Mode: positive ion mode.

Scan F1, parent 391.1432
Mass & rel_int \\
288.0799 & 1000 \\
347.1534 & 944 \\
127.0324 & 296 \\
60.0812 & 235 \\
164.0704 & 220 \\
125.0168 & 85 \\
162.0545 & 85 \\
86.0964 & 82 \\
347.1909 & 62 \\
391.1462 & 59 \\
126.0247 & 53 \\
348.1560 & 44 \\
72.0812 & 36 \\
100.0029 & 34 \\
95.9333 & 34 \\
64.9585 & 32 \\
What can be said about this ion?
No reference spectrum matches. Candidate ion formulas, none certain: C18H23N4O4S+ (86% of fragment height). The first would be C18H22N4O4S as [M+H]+. If C18H23N4O4S+: fragments: 347.1534 C17H23N4O2S+, 288.0799 C14H14N3O2S+, 164.0704 C9H10NO2+, 162.0545 C9H8NO2+, 127.0324 C5H7N2S+, 125.0168 C5H5N2S+, 86.0964 C5H12N+, 60.0812 C3H10N+. Neutral losses: CO2 to 347.1534. RT 31 s.

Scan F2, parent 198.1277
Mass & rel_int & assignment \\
91.0542 & 1000 & C7H7+ \\
124.0756 & 206 &  \\
74.0967 & 153 &  \\
198.1284 & 64 & precursor \\
100.0761 & 54 &  \\
138.0910 & 52 &  \\
115.9639 & 51 &  \\
136.0767 & 38 &  \\
113.9633 & 31 &  \\
106.0651 & 29 &  \\
92.0576 & 28 &  \\
83.8956 & 26 &  \\
What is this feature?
Ion formula C14H16N+; adduct and structure open. Class: Benzene and substituted derivatives. This scan alone may not settle the call. RT 180 s.

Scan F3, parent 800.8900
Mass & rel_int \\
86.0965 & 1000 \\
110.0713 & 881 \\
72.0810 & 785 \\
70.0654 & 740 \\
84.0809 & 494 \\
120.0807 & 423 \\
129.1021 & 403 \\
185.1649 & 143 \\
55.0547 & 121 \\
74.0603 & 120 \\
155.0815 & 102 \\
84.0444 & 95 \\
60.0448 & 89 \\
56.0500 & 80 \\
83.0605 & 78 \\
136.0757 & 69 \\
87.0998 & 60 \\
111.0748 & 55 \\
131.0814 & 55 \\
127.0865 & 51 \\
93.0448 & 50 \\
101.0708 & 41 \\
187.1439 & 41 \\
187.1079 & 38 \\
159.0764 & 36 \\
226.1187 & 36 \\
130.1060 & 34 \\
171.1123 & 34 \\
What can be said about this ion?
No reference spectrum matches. Formula: undetermined. Low-mass fragments fit 155.0815 C7H11N2O2+, 136.0757 C8H10NO+, 131.0814 C5H11N2O2+, 129.1021 C6H13N2O+, 127.0865 C6H11N2O+, 120.0807 C8H10N+, 110.0713 C5H8N3+, 86.0965 C5H12N+, 84.0809 C5H10N+, 84.0444 C4H6NO+, 83.0605 C4H7N2+, 74.0603 C3H8NO+, 72.0810 C4H10N+, 70.0654 C4H8N+, 60.0448 C2H6NO+, 56.0500 C3H6N+, 55.0547 C4H7+. RT 264 s.

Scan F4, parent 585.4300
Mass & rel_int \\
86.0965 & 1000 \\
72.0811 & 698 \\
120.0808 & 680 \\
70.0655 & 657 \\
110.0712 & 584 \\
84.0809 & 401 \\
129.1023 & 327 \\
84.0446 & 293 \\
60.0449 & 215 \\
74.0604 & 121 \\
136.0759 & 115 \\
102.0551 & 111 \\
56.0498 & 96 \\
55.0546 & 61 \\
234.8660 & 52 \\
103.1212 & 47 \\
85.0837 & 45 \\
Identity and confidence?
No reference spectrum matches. Formula: undetermined. Low-mass fragments fit 136.0759 C8H10NO+, 129.1023 C6H13N2O+, 120.0808 C8H10N+, 110.0712 C5H8N3+, 102.0551 C4H8NO2+, 86.0965 C5H12N+, 84.0809 C5H10N+, 84.0446 C4H6NO+, 74.0604 C3H8NO+, 72.0811 C4H10N+, 70.0655 C4H8N+, 60.0449 C2H6NO+, 56.0498 C3H6N+, 55.0546 C4H7+. RT 265 s.

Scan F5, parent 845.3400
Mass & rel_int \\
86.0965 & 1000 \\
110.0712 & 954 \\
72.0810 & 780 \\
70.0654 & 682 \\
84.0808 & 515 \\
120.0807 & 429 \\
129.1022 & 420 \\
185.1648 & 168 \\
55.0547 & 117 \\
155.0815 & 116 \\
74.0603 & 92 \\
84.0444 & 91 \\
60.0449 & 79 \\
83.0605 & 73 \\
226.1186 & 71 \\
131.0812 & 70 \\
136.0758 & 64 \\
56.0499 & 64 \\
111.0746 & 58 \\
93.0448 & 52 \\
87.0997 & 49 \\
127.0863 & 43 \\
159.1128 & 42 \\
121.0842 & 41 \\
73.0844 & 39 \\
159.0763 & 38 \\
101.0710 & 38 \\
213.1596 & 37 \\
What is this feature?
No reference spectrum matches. Formula: undetermined. Low-mass fragments fit 155.0815 C7H11N2O2+, 136.0758 C8H10NO+, 131.0812 C5H11N2O2+, 129.1022 C6H13N2O+, 120.0807 C8H10N+, 110.0712 C5H8N3+, 93.0448 C5H5N2+, 86.0965 C5H12N+, 84.0808 C5H10N+, 84.0444 C4H6NO+, 83.0605 C4H7N2+, 74.0603 C3H8NO+, 72.0810 C4H10N+, 70.0654 C4H8N+, 60.0449 C2H6NO+, 56.0499 C3H6N+, 55.0547 C4H7+. RT 267 s.

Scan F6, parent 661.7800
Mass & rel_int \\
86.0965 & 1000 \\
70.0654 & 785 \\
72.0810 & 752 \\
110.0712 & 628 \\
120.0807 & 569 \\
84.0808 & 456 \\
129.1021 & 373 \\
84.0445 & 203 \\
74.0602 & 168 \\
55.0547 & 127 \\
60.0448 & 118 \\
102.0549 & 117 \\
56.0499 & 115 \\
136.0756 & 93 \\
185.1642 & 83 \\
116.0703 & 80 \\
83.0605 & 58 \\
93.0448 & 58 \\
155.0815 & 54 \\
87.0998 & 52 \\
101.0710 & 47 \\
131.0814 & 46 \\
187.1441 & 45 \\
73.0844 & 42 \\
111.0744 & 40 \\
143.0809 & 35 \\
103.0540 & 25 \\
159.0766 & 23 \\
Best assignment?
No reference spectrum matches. Formula: undetermined. Low-mass fragments fit 155.0815 C7H11N2O2+, 136.0756 C8H10NO+, 129.1021 C6H13N2O+, 120.0807 C8H10N+, 116.0703 C5H10NO2+, 110.0712 C5H8N3+, 102.0549 C4H8NO2+, 93.0448 C5H5N2+, 86.0965 C5H12N+, 84.0808 C5H10N+, 84.0445 C4H6NO+, 83.0605 C4H7N2+, 74.0602 C3H8NO+, 72.0810 C4H10N+, 70.0654 C4H8N+, 60.0448 C2H6NO+, 56.0499 C3H6N+, 55.0547 C4H7+. RT 269 s.

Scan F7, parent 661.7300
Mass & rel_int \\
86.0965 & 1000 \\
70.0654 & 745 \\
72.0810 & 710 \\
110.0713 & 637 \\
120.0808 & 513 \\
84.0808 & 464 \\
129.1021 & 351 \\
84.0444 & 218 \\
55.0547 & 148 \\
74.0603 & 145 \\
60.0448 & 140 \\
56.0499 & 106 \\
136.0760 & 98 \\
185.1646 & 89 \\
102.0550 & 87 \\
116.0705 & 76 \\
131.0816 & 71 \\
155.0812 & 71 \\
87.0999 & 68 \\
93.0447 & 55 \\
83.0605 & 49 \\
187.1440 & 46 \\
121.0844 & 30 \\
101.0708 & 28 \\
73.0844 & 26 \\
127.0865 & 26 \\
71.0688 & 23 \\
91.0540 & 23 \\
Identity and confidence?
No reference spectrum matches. Formula: undetermined. Low-mass fragments fit 155.0812 C7H11N2O2+, 136.0760 C8H10NO+, 131.0816 C5H11N2O2+, 129.1021 C6H13N2O+, 120.0808 C8H10N+, 116.0705 C5H10NO2+, 110.0713 C5H8N3+, 102.0550 C4H8NO2+, 93.0447 C5H5N2+, 86.0965 C5H12N+, 84.0808 C5H10N+, 84.0444 C4H6NO+, 74.0603 C3H8NO+, 72.0810 C4H10N+, 70.0654 C4H8N+, 60.0448 C2H6NO+, 56.0499 C3H6N+, 55.0547 C4H7+. RT 271 s.

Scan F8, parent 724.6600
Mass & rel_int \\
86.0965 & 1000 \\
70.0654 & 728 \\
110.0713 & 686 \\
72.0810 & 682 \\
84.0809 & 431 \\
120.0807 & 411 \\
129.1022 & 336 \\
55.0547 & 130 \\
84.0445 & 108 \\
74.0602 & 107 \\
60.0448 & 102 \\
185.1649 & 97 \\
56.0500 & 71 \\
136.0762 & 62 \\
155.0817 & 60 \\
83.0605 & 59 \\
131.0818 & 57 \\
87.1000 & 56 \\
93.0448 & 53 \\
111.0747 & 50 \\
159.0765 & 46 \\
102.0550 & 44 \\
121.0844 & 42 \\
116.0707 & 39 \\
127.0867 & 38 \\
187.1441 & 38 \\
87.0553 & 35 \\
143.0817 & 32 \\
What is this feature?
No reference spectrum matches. Formula: undetermined. Low-mass fragments fit 155.0817 C7H11N2O2+, 136.0762 C8H10NO+, 131.0818 C5H11N2O2+, 129.1022 C6H13N2O+, 120.0807 C8H10N+, 110.0713 C5H8N3+, 93.0448 C5H5N2+, 86.0965 C5H12N+, 84.0809 C5H10N+, 84.0445 C4H6NO+, 83.0605 C4H7N2+, 74.0602 C3H8NO+, 72.0810 C4H10N+, 70.0654 C4H8N+, 60.0448 C2H6NO+, 56.0500 C3H6N+, 55.0547 C4H7+. RT 272 s.

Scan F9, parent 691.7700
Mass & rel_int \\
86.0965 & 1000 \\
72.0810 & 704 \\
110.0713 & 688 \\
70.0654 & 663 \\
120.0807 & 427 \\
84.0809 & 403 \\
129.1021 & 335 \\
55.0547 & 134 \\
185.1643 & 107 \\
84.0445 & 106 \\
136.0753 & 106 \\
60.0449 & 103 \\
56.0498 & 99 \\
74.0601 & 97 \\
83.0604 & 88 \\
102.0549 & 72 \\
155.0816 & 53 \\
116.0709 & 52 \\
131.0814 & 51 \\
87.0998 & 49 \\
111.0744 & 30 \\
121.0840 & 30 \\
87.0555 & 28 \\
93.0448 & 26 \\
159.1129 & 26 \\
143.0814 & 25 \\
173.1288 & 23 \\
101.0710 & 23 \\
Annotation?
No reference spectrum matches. Formula: undetermined. Low-mass fragments fit 155.0816 C7H11N2O2+, 131.0814 C5H11N2O2+, 129.1021 C6H13N2O+, 120.0807 C8H10N+, 116.0709 C5H10NO2+, 110.0713 C5H8N3+, 102.0549 C4H8NO2+, 86.0965 C5H12N+, 84.0809 C5H10N+, 84.0445 C4H6NO+, 83.0604 C4H7N2+, 74.0601 C3H8NO+, 72.0810 C4H10N+, 70.0654 C4H8N+, 60.0449 C2H6NO+, 56.0498 C3H6N+, 55.0547 C4H7+. RT 274 s.

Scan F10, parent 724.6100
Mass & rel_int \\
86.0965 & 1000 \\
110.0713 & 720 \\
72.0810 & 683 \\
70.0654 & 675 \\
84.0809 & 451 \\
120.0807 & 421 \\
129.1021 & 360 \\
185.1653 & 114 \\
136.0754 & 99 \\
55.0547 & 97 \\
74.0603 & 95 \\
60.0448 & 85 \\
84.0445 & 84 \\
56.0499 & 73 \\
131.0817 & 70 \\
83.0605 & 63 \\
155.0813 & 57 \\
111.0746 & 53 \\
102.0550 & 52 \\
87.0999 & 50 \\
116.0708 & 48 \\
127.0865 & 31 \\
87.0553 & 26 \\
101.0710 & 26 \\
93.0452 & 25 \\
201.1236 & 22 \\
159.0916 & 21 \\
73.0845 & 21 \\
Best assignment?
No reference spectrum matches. Formula: undetermined. Low-mass fragments fit 155.0813 C7H11N2O2+, 136.0754 C8H10NO+, 131.0817 C5H11N2O2+, 129.1021 C6H13N2O+, 120.0807 C8H10N+, 110.0713 C5H8N3+, 102.0550 C4H8NO2+, 86.0965 C5H12N+, 84.0809 C5H10N+, 84.0445 C4H6NO+, 83.0605 C4H7N2+, 74.0603 C3H8NO+, 72.0810 C4H10N+, 70.0654 C4H8N+, 60.0448 C2H6NO+, 56.0499 C3H6N+, 55.0547 C4H7+. RT 275 s.

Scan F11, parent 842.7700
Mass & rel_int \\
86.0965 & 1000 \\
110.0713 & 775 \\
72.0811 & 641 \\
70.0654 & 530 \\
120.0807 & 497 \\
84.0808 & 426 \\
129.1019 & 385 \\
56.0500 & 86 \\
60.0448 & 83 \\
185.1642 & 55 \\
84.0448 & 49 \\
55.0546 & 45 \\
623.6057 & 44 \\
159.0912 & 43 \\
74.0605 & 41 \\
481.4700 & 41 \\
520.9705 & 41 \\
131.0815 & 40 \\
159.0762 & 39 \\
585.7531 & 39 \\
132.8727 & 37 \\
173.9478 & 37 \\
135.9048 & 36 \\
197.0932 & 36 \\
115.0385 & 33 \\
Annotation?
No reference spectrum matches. Formula: undetermined. Low-mass fragments fit 129.1019 C6H13N2O+, 120.0807 C8H10N+, 110.0713 C5H8N3+, 86.0965 C5H12N+, 84.0808 C5H10N+, 72.0811 C4H10N+, 70.0654 C4H8N+, 60.0448 C2H6NO+, 56.0500 C3H6N+. RT 276 s.

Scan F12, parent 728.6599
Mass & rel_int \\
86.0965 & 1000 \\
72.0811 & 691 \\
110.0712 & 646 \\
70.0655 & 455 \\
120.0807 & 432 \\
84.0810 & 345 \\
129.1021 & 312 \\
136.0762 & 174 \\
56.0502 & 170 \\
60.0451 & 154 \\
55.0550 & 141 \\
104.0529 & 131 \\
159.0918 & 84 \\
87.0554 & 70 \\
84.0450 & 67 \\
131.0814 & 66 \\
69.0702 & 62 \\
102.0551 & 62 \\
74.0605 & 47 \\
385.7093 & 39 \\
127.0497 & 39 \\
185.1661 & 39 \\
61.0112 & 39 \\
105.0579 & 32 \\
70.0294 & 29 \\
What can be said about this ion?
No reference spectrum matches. Formula: undetermined. Low-mass fragments fit 159.0918 C10H11N2+, 136.0762 C8H10NO+, 131.0814 C5H11N2O2+, 129.1021 C6H13N2O+, 120.0807 C8H10N+, 110.0712 C5H8N3+, 102.0551 C4H8NO2+, 87.0554 C3H7N2O+, 86.0965 C5H12N+, 84.0810 C5H10N+, 84.0450 C4H6NO+, 72.0811 C4H10N+, 70.0655 C4H8N+, 69.0702 C5H9+. RT 277 s.

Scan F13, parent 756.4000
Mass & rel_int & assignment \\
86.0965 & 1000 &  \\
72.0810 & 748 &  \\
110.0713 & 662 &  \\
84.0809 & 465 &  \\
70.0654 & 434 &  \\
120.0807 & 345 &  \\
129.1022 & 341 &  \\
56.0499 & 202 &  \\
104.0527 & 184 &  \\
84.0445 & 154 &  \\
87.0553 & 126 &  \\
55.0548 & 118 & C4H7+ \\
136.0761 & 118 &  \\
60.0448 & 108 &  \\
131.0815 & 101 &  \\
69.0701 & 92 & C5H9+ \\
61.0111 & 88 &  \\
101.0710 & 83 &  \\
156.0770 & 40 &  \\
237.1336 & 40 &  \\
166.0613 & 37 &  \\
159.0918 & 36 &  \\
159.0765 & 34 &  \\
87.1001 & 34 &  \\
111.0745 & 33 &  \\
102.0549 & 31 &  \\
164.1181 & 30 &  \\
209.1028 & 30 &  \\
What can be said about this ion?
Tentative composition C34H62NO17+. This spectrum alone may not be enough to confirm it. RT 278 s.

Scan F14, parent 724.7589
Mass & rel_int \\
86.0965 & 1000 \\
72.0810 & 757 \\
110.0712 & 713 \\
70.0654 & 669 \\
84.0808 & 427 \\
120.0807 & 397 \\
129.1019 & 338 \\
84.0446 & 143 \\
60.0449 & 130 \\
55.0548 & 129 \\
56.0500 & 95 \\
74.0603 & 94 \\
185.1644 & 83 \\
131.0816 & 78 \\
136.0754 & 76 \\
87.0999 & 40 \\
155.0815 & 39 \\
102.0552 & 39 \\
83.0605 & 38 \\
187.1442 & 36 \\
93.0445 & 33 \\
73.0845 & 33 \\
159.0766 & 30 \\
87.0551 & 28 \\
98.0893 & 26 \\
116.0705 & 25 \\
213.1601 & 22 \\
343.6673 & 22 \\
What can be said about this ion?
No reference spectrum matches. Formula: undetermined. Low-mass fragments fit 136.0754 C8H10NO+, 131.0816 C5H11N2O2+, 129.1019 C6H13N2O+, 120.0807 C8H10N+, 110.0712 C5H8N3+, 86.0965 C5H12N+, 84.0808 C5H10N+, 84.0446 C4H6NO+, 74.0603 C3H8NO+, 72.0810 C4H10N+, 70.0654 C4H8N+, 60.0449 C2H6NO+, 56.0500 C3H6N+, 55.0548 C4H7+. RT 279 s.

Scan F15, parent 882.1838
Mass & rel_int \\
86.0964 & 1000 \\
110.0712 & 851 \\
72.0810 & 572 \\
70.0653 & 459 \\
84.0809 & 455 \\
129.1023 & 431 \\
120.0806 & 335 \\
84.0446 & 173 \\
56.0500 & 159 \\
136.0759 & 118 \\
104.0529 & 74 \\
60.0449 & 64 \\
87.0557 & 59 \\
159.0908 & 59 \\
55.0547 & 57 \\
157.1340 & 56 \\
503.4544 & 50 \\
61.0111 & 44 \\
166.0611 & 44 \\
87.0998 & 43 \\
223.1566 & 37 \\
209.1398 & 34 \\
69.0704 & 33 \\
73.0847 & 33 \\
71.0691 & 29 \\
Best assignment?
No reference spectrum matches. Formula: undetermined. Low-mass fragments fit 157.1340 C8H17N2O+, 136.0759 C8H10NO+, 129.1023 C6H13N2O+, 120.0806 C8H10N+, 110.0712 C5H8N3+, 87.0557 C3H7N2O+, 86.0964 C5H12N+, 84.0809 C5H10N+, 84.0446 C4H6NO+, 72.0810 C4H10N+, 70.0653 C4H8N+, 60.0449 C2H6NO+, 56.0500 C3H6N+, 55.0547 C4H7+. RT 279 s.

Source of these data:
Organism: Rattus
Acquired on: Q Exactive
Preparation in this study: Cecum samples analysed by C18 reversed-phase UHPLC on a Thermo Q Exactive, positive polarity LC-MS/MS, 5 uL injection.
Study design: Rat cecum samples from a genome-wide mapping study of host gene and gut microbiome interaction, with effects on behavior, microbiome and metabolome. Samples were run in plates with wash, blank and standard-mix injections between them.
Material: cecum
Method: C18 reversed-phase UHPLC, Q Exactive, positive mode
Project: SEED - Rat Cecum
Keywords: SEED, CMI, rat, cecum
